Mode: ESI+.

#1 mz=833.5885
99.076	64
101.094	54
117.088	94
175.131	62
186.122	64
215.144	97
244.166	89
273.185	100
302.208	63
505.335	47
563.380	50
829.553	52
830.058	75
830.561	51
Tentatively the lipid PC 40:7 (C48H82NO8P, [M+H]+). What was isolated is the M+1 isotope of that ion. (p = 0.56). RT = 390 s

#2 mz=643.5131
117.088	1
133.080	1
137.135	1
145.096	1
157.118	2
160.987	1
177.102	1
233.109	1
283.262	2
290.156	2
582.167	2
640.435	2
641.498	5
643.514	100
Best ion formula, uncertain: C36H69N2O7+. What was isolated is the M+2 isotope of that ion. RT = 397 s

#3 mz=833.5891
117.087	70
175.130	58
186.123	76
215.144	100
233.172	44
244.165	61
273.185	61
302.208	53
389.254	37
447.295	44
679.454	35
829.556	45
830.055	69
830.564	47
Tentatively the lipid PC 40:7 (C48H82NO8P, [M+H]+). What was isolated is the M+1 isotope of that ion. (p = 0.53). RT = 390 s

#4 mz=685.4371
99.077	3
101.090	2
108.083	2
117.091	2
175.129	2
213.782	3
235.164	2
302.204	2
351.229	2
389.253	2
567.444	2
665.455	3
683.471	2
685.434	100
The ion is C42H63NaO4P+. Another ion of the same compound would help confirm this. RT = 384 s

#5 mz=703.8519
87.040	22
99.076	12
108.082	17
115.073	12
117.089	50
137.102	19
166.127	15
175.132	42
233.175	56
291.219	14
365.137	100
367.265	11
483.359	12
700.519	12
Fragments with one fitting formula: 108.082 C7H10N+. RT = 430 s

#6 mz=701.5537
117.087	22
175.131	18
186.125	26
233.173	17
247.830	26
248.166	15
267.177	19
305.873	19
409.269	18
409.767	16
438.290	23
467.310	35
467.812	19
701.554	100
Best ion formula, uncertain: C38H78NaO9+. Another ion of the same compound would help confirm this. Much of the strong signal is not assigned to this ion. RT = 409 s

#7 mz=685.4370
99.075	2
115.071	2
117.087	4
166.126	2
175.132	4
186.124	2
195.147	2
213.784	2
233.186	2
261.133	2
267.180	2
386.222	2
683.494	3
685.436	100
The ion is C42H63NaO4P+. Another ion of the same compound would help confirm this. RT = 383 s

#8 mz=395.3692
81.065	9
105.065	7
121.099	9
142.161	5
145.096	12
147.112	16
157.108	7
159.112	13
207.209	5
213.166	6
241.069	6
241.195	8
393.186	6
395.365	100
Best ion formula, uncertain: C29H47+. This scan alone may not settle the call. RT = 401 s

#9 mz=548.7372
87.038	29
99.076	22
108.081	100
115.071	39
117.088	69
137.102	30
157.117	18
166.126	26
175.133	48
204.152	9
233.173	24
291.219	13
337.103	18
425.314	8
Fragments with one fitting formula: 108.081 C7H10N+. RT = 393 s

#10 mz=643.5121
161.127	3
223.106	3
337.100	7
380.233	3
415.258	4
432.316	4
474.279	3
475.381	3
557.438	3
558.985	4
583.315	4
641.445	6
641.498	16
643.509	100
Best ion formula, uncertain: C36H69N2O7+. What was isolated is the M+2 isotope of that ion. RT = 395 s

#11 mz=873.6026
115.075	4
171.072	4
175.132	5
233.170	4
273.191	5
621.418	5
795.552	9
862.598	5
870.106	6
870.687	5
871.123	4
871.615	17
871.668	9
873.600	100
Losses from the precursor: C6H6 to 795.552. RT = 398 s

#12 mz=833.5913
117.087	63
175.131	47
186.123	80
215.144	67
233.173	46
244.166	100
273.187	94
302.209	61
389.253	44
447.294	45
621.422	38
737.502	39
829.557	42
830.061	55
Tentatively the lipid PC 40:7 (C48H82NO8P, [M+H]+). What was isolated is the M+1 isotope of that ion. (p = 0.55). RT = 396 s

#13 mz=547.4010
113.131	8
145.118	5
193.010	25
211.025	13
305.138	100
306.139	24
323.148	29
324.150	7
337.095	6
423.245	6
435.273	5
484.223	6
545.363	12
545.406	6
Ion C33H55O6+, likely [M+H]+ of C33H54O6; structure open. This scan alone may not settle the call. (p = 0.84). RT = 430 s.
Structure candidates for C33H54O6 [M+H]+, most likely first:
Tris(2-ethylhexyl)trimellitate, CCCCC(CC)COC(=O)c1ccc(C(=O)OCC(CC)CCCC)c(C(=O)OCC(CC)CCCC)c1 0.30
trioctyl benzene-1,2,4-tricarboxylate, CCCCCCCCOC(=O)c1ccc(C(=O)OCCCCCCCC)c(C(=O)OCCCCCCCC)c1 0.11
tris(2-methylheptyl) benzene-1,2,4-tricarboxylate, CCCCCC(C)COC(=O)c1ccc(C(=O)OCC(C)CCCCC)c(C(=O)OCC(C)CCCCC)c1 0.08
CCCCCC(C)COC(=O)c1ccc(C(=O)OCCC(C)CCCC)c(C(=O)OCCCCC(C)CC)c1 0.03
not listed 0.48

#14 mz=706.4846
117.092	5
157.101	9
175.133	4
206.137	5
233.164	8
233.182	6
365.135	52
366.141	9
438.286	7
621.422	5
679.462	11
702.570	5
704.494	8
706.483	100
Fragments with one fitting formula: 157.101 C12H13+, 117.092 C6H13O2+. RT = 407 s

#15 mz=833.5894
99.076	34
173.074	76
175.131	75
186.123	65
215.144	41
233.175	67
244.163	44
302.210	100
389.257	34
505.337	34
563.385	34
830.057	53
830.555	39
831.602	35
Tentatively the lipid PC 40:7 (C48H82NO8P, [M+H]+). What was isolated is the M+1 isotope of that ion. (p = 0.63). RT = 388 s

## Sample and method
Organism: Homo sapiens
Mass spectrometer: maXis
Run details: material: skin; clinical group: healthy
Project: DrugMetabolism
Accession: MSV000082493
